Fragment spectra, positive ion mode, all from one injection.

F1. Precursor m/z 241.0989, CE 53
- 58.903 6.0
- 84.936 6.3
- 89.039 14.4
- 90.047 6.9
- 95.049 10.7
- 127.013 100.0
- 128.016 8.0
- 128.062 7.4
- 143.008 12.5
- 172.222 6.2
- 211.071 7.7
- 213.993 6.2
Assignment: No formula scored well. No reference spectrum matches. Eluted at 282 s.

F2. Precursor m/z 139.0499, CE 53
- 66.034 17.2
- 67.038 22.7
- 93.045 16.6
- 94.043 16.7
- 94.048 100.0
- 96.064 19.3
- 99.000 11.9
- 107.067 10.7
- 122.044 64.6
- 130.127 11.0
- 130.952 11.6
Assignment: Ion C6H7N2O2+, likely [M+H]+ of C6H6N2O2; structure open. Much of the strong signal is not assigned to this ion. Eluted at 283 s.

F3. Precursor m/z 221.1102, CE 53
- 57.944 16.7
- 62.006 29.6 = CH4NS+
- 71.991 100.0 = C2H2NS+
- 73.011 28.2 = C3H5S+
- 90.037 96.7 = C3H8NS+
- 91.041 38.1
- 95.049 19.8
- 103.055 23.1 = C8H7+
- 104.058 26.6
- 105.071 27.6 = C8H9+
- 106.073 43.5
- 121.085 21.7
- 122.092 33.7
- 127.013 36.4
- 164.054 25.2 = C9H10NS+
- 165.056 49.7
Assignment: [M+H]+ of C12H16N2S, probably Xylazine, Cc1cccc(C)c1NC1=NCCCS1. Class: Benzene and substituted derivatives. Eluted at 289 s.
Possible structures for C12H16N2S [M+H]+ (probability): Xylazine, Cc1cccc(C)c1NC1=NCCCS1 (88%) | not listed (12%)

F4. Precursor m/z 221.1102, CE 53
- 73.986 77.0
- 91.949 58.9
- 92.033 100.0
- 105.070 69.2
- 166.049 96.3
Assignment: The ion is C12H17N2S+. A better scan would help confirm this. Much of the strong signal is not assigned to this ion. Eluted at 289 s.

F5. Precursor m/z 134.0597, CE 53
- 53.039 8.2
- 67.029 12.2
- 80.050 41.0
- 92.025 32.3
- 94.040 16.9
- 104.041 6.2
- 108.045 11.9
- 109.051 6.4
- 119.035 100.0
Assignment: Tentative composition C8H8NO+. Eluted at 292 s.

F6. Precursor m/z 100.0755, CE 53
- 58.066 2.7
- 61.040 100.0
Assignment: Tentative composition C5H10NO+. A better scan would help confirm this. Much of the strong signal is not assigned to this ion. Eluted at 295 s.

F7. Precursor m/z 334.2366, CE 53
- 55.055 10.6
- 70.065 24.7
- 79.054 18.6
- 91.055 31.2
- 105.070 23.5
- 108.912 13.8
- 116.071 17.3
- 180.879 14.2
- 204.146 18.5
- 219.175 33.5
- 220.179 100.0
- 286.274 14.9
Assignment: Ion C20H32NO3+, likely [M+H]+ of C20H31NO3; structure open. Much of the strong signal is not assigned to this ion. Eluted at 299 s.

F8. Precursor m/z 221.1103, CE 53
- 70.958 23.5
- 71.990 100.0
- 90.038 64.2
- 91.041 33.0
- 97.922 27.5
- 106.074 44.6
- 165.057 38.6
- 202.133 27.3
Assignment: Tentative composition C12H17N2S+. A better scan would help confirm this. Eluted at 312 s.

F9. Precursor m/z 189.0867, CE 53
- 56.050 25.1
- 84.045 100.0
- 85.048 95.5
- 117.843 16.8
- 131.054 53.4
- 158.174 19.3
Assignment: [M+H]+ of C7H12N2O4; best candidate, uncertain: Aceglutamide, CC(=O)NC(CCC(N)=O)C(=O)O. Eluted at 312 s.

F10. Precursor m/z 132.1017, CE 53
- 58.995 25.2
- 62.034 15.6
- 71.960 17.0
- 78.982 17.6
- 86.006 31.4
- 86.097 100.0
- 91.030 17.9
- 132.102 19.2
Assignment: Ion C6H14NO2+, likely [M+H]+ of C6H13NO2; structure open. Much of the strong signal is not assigned to this ion. Eluted at 315 s.

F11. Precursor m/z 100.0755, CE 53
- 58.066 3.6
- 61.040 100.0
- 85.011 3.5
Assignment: Tentative composition C5H10NO+. A better scan would help confirm this. Much of the strong signal is not assigned to this ion. Eluted at 318 s.

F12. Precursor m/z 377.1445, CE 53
- 69.034 58.0 = C4H5O+
- 87.881 41.2
- 91.055 50.5 = C7H7+
- 103.055 100.0 = C8H7+
- 104.058 61.3
- 146.080 46.5
- 172.088 61.2 = C10H10N3+
- 173.091 83.4
- 182.222 42.8
- 244.091 97.7
- 259.198 49.7
Assignment: Tentative composition C17H21N4O6+. Eluted at 319 s.
Possible structures for C17H20N4O6 [M+H]+ (probability): Riboflavin, Cc1cc2nc3c(=O)[nH]c(=O)nc-3n(CC(O)C(O)C(O)CO)c2cc1C (11%) | Cc1cc2c(cc1C)N(CC(O)C(=O)C(O)CO)C1=NC(=O)NC(=O)C1N2 (in silico) (8%) | Cc1cc2c(cc1C)N(CC(=O)C(O)C(O)CO)C1=NC(=O)NC(=O)C1N2 (3%) | not listed (78%)

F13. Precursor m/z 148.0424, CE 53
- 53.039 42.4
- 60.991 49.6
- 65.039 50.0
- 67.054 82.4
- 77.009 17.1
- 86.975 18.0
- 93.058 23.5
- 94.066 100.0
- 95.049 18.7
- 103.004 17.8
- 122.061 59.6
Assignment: The ion is C5H10NO2S+. A better scan would help confirm this. Much of the strong signal is not assigned to this ion. Eluted at 328 s.

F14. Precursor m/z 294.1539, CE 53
- 68.943 47.0
- 69.034 44.8 = C4H5O+
- 69.070 90.6 = C5H9+
- 70.029 52.0 = C3H4NO+
- 86.097 95.9 = C5H12N+
- 121.082 50.6
- 128.107 100.0 = C7H14NO+
- 258.136 65.2
Assignment: Tentative composition C12H24NO7+. Eluted at 329 s.

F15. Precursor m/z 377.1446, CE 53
- 103.055 46.7 = C8H7+
- 145.077 55.8 = C9H9N2+
- 167.167 28.2
- 168.053 33.7 = C7H8N2O3+•
- 172.087 39.6 = C10H10N3+
- 192.969 28.9
- 243.088 58.5 = C12H11N4O2+
- 247.829 27.4
- 250.936 32.5
- 285.864 31.2
- 377.148 100.0 = C17H21N4O6+ precursor
Assignment: [M+H]+ of C17H20N4O6; best candidate, uncertain: Riboflavin, Cc1cc2nc3c(=O)[nH]c(=O)nc-3n(CC(O)C(O)C(O)CO)c2cc1C. Eluted at 335 s.
Possible structures for C17H20N4O6 [M+H]+ (probability): Riboflavin, Cc1cc2nc3c(=O)[nH]c(=O)nc-3n(CC(O)C(O)C(O)CO)c2cc1C (64%) | Cc1ccc2c(nc3c(=O)[nH]c(=O)nc-3n2CC(O)C(O)C(O)CO)c1C (11%) | not listed (25%)

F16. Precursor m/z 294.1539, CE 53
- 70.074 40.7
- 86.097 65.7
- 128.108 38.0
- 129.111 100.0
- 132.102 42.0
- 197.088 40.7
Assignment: Tentative composition C12H24NO7+. A better scan would help confirm this. Eluted at 335 s.

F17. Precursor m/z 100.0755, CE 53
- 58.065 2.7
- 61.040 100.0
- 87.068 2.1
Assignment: Tentative composition C5H10NO+. Much of the strong signal is not assigned to this ion. Eluted at 341 s.

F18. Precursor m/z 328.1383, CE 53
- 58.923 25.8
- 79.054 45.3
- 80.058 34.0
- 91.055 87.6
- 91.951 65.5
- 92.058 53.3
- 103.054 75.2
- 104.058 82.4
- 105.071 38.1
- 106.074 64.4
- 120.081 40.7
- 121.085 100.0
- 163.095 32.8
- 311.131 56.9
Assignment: Tentative composition C15H22NO7+. Eluted at 342 s.

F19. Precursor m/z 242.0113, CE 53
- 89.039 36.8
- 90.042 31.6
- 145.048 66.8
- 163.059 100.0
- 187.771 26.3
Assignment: The ion is C9H8NO5S+. A better scan would help confirm this. Much of the strong signal is not assigned to this ion. Eluted at 342 s.

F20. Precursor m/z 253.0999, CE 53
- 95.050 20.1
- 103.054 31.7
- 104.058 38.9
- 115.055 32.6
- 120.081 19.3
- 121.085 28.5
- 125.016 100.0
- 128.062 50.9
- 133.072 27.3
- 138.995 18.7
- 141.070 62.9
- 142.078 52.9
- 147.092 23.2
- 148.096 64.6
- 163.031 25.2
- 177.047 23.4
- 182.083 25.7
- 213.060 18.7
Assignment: The ion is C12H17N2O2S+. A better scan would help confirm this. Eluted at 352 s.

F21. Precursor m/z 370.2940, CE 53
- 55.055 9.3 = C4H7+
- 57.034 11.1 = C3H5O+
- 60.081 11.2 = C3H10N+
- 67.055 3.4
- 69.070 2.1
- 79.054 2.2
- 81.070 2.4
- 84.081 4.8 = C5H10N+
- 85.029 100.0 = C4H5O2+
- 370.296 37.7 = C21H40NO4+ precursor
Assignment: Ion C21H40NO4+, likely [M]+ of C21H40NO4; structure open. Class: Fatty Acyls. Eluted at 355 s.

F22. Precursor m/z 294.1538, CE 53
- 56.050 15.9 = C3H6N+
- 59.037 22.5
- 69.070 45.9 = C5H9+
- 70.029 31.8 = C3H4NO+
- 70.066 20.5 = C4H8N+
- 72.045 33.4 = C3H6NO+
- 85.029 34.0 = C4H5O2+
- 86.097 100.0 = C5H12N+
- 87.100 65.0
- 112.129 16.6
- 127.829 17.4
- 128.107 43.7 = C7H14NO+
- 129.111 51.3
- 132.102 41.5 = C6H14NO2+
- 133.106 30.7
- 231.143 28.1
- 259.138 34.9
- 277.148 69.3
Assignment: Ion C12H24NO7+, likely [M+H]+ of C12H23NO7; structure open. Class: Carboxylic acids and derivatives. Eluted at 358 s.

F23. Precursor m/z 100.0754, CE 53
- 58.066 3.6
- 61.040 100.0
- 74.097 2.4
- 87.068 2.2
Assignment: Tentative composition C5H10NO+. Much of the strong signal is not assigned to this ion. Eluted at 365 s.

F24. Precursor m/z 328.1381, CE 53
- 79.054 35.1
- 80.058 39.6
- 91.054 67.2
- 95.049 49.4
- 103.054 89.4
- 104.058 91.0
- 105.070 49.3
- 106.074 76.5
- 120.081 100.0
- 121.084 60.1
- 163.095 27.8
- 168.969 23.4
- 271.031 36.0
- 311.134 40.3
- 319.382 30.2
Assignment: Tentative composition C15H22NO7+. Eluted at 365 s.

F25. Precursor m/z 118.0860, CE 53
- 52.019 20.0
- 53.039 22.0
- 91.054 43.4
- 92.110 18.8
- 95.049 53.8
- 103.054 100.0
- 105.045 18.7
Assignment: The ion is C5H12NO2+. Much of the strong signal is not assigned to this ion. Eluted at 375 s.

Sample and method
Source: Rattus norvegicus
Acquired on: Thermo Q Exactive Orbitrap
Preparation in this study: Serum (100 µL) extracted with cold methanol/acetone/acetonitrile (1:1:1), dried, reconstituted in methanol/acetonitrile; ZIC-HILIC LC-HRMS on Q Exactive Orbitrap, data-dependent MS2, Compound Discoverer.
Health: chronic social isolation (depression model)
Material: serum
Treatment: fluoxetine
Time: 3 weeks treatment
Dose: 15 mg/kg/day
Dataset: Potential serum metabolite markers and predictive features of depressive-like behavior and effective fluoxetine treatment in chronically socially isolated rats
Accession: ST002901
